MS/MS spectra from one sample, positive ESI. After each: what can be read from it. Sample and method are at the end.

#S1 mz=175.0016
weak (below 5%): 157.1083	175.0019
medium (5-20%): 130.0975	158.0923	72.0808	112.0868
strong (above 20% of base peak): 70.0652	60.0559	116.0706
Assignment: Ion formula probably C5H4KN4O+. Another ion of the same compound would help confirm this. Much of the strong signal is not assigned to this ion. tR 17 s.

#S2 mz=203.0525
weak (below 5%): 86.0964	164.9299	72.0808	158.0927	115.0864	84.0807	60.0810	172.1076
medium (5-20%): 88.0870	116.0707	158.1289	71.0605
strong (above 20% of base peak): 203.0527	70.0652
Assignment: Low-mass fragments fit 71.0605 C3H7N2+. Formula: undetermined. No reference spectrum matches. tR 15 s.

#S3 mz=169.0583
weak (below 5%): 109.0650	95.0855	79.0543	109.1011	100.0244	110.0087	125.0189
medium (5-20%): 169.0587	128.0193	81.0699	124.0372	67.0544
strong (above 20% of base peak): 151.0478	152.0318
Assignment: [M+Na]+ of C5H10N2O3, probably Glutamine, NC(=O)CCC(N)C(=O)O. (p = 0.89). tR 20 s.
Chance of each structure for C5H10N2O3 [M+Na]+: Glutamine, NC(=O)CCC(N)C(=O)O 89% | something else 11%
Fragment ions: 67.0544 C5H7+ | 124.0372 C4H7NNaO2+ | 151.0478 C5H8N2NaO2+ | 152.0318 C5H7NNaO3+ | 169.0587 precursor

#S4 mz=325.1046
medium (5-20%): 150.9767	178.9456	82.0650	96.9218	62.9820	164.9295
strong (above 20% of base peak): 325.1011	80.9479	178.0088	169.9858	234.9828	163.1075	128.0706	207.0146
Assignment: Low-mass fragments fit 163.1075 C6H15N2O3+, 128.0706 C6H10NO2+, 82.0650 C5H8N+. Formula: undetermined. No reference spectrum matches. tR 19 s.

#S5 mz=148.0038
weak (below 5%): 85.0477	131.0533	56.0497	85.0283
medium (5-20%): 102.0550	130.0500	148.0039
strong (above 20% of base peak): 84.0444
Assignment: Composition C2H7NNaO3S+; not identified further. Another ion of the same compound would help confirm this. Much of the strong signal is not assigned to this ion. tR 21 s.

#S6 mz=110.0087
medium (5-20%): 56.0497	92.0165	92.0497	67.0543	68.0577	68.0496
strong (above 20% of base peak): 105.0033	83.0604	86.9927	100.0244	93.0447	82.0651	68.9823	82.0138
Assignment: Likely magnesium adduct ion: MgC3H4NO2+. (p = 0.80). tR 20 s.

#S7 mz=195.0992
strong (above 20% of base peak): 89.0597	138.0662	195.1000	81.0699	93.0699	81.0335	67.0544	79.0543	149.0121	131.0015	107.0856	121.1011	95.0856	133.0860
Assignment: Low-mass fragments fit 138.0662 C6H8N3O+, 133.0860 C6H13O3+, 95.0856 C7H11+, 89.0597 C4H9O2+, 81.0699 C6H9+, 67.0544 C5H7+. Formula: undetermined. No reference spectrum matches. tR 22 s.

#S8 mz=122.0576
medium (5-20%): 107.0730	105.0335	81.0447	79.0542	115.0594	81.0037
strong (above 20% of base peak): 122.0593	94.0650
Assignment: Low-mass fragments fit 81.0447 C4H5N2+. Formula: undetermined. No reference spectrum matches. tR 24 s.

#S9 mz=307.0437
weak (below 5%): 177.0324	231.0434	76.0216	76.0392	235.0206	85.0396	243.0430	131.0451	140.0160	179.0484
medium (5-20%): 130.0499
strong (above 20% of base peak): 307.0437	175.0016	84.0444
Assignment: Losses from the precursor: C5H8O4 to 175.0016. Low-mass fragments fit 130.0499 C5H8NO3+, 84.0444 C4H6NO+, 76.0392 C2H6NO2+. Ranked ion formulas (unconfirmed): C8H12N4O7P+ 0.46. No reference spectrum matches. tR 26 s.

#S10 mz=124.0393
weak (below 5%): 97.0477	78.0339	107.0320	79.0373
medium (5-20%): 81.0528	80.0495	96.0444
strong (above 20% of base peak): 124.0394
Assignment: Composition C6H6NO2+; not identified further. A better scan would help confirm this. (p = 0.98). tR 24 s.
Fragment ions: 78.0339 C5H4N+ | 80.0495 C5H6N+ | 96.0444 C5H6NO+ | 124.0394 precursor

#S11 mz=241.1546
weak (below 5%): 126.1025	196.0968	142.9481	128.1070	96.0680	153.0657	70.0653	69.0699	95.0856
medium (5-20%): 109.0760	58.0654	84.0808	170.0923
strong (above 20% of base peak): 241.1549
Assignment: Ion formula probably C12H21N2O3+. A better scan would help confirm this. (p = 0.69). tR 25 s.
Chance of each structure for C12H17NO3 [M+NH4]+: Ethamivan, CCN(CC)C(=O)c1ccc(O)c(OC)c1 27% | something else 73%
Fragment ions: 58.0654 C3H8N+ | 69.0699 C5H9+ | 70.0653 C4H8N+ | 84.0808 C5H10N+ | 95.0856 C7H11+ | 109.0760 C6H9N2+ | 128.1070 C7H14NO+ | 153.0657 C7H9N2O2+ | 196.0968 C10H14NO3+ | 241.1549 precursor

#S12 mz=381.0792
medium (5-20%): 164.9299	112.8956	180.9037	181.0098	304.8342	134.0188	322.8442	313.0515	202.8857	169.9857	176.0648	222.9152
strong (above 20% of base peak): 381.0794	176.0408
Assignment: Likely inorganic or metal-containing ion. A better scan would help confirm this. (p = 0.78). tR 18 s.

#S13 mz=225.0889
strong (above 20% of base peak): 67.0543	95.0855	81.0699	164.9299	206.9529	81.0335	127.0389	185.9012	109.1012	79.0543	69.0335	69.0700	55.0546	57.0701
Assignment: Low-mass fragments fit 127.0389 C6H7O3+, 95.0855 C7H11+, 81.0699 C6H9+, 81.0335 C5H5O+, 79.0543 C6H7+, 69.0700 C5H9+, 69.0335 C4H5O+, 67.0543 C5H7+, 57.0701 C4H9+, 55.0546 C4H7+. Formula: undetermined. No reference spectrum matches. tR 23 s.

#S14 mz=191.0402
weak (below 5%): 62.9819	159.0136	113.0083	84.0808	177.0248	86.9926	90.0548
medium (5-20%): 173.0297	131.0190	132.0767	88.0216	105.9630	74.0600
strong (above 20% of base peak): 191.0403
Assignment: Losses from the precursor: H2O to 173.0297, CH4O to 159.0136, C2H4O2 to 131.0190. Formula: undetermined. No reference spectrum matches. tR 19 s.

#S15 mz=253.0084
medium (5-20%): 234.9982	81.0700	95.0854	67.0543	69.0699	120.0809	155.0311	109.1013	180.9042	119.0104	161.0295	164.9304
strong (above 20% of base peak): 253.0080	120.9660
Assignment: Losses from the precursor: H2O to 234.9982, H3PO4 to 155.0311, C5H8O4 to 120.9660. Ranked ion formulas (unconfirmed): C5H11NaO8P+ 0.48; C6H11ClNaO7+ 0.37. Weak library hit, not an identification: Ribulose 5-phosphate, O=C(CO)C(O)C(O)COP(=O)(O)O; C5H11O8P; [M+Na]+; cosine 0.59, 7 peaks. tR 22 s.

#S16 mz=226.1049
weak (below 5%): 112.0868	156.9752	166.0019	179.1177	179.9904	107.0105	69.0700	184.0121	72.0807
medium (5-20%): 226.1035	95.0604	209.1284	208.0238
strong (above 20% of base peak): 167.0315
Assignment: [M+Na]+ of C9H17NO4, probably Acetylcarnitine, CC(=O)OC(CC(=O)O)C[N+](C)(C)C. (p = 0.85). tR 18 s.
Chance of each structure for C9H18NO4 [M+Na]+: Acetylcarnitine, CC(=O)OC(CC(=O)O)C[N+](C)(C)C 85% | something else 15%
Fragment ions: 167.0315 C6H8NaO4+ | 226.1035 precursor

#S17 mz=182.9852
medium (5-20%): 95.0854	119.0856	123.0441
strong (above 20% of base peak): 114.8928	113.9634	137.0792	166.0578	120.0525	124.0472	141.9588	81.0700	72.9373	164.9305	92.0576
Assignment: Likely inorganic or metal-containing ion. A better scan would help confirm this. (p = 0.78). tR 15 s.

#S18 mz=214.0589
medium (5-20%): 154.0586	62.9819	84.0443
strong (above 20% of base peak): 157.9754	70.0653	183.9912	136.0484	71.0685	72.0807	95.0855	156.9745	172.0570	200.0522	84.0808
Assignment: Ion formula probably C6H13KN3O3+. Another ion of the same compound would help confirm this. tR 20 s.

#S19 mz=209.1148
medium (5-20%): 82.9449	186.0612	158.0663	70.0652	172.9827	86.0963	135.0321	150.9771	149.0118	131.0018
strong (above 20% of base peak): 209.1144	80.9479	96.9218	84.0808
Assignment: Low-mass fragments fit 86.0963 C5H12N+, 84.0808 C5H10N+, 70.0652 C4H8N+. Formula: undetermined. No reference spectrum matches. tR 19 s.

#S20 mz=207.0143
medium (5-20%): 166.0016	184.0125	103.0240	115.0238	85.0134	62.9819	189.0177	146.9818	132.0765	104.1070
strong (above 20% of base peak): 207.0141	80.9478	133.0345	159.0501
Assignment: Ion formula probably C5H9KN2NaO3+. Another ion of the same compound would help confirm this. tR 18 s.

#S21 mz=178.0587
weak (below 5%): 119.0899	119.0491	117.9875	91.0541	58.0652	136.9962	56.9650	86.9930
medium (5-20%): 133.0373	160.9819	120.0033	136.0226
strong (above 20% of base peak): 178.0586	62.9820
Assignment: Composition C6H9N3NaO2+; not identified further. tR 17 s.

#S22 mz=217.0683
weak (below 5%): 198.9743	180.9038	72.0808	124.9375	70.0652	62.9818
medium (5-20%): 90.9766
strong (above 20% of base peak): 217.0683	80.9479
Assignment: Likely inorganic or metal-containing ion. (p = 0.80). tR 17 s.

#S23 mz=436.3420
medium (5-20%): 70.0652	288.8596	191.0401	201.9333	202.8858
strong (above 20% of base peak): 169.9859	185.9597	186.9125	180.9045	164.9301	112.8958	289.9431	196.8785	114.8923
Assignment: Composition C26H46NO4+; not identified further. A better scan would help confirm this. Much of the strong signal is not assigned to this ion. tR 15 s.

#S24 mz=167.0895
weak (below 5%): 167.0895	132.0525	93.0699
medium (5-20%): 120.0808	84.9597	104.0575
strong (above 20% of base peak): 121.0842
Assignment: Ion formula probably C9H12NO2+. The selected precursor is its M+1 isotope peak. tR 26 s.

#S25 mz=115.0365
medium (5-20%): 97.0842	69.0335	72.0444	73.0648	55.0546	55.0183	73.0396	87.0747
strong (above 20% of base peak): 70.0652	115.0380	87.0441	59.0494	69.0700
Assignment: Low-mass fragments fit 73.0396 C2H5N2O+, 59.0494 C3H7O+. Formula: undetermined. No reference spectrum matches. tR 21 s.

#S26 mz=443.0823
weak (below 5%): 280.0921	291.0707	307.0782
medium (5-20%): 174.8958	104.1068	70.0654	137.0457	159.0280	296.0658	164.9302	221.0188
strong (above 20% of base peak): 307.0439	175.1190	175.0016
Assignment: Low-mass fragments fit 137.0457 C5H5N4O+, 104.1068 C5H14NO+, 70.0654 C4H8N+. Formula: undetermined. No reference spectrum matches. tR 26 s.

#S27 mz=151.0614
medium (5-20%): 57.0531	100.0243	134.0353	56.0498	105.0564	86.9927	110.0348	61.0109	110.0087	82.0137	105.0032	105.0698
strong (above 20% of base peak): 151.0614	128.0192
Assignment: Composition C5H12NO2S+; not identified further. The selected precursor is its M+1 isotope peak. tR 21 s.

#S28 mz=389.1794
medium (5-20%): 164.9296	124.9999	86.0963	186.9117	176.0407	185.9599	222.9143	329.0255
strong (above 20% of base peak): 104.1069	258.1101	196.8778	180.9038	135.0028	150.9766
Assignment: Low-mass fragments fit 104.1069 C5H14NO+, 86.0963 C5H12N+. Formula: undetermined. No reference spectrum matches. tR 17 s.

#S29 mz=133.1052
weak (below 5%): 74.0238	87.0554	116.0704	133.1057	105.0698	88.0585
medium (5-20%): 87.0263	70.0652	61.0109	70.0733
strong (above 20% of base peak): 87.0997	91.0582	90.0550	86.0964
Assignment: Composition C6H14NO2+; not identified further. The selected precursor is its M+1 isotope peak. tR 24 s.

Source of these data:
Species: Mus musculus
MS platform: Q Exactive
Preparation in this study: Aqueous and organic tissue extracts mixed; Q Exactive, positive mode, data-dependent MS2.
Method: Q Exactive, positive mode, ddMS2
Extract: aqueous and organic extracts mixed
Material: oesophagus tissue
Study: Mice GIMap Oesophagus Positive
Repository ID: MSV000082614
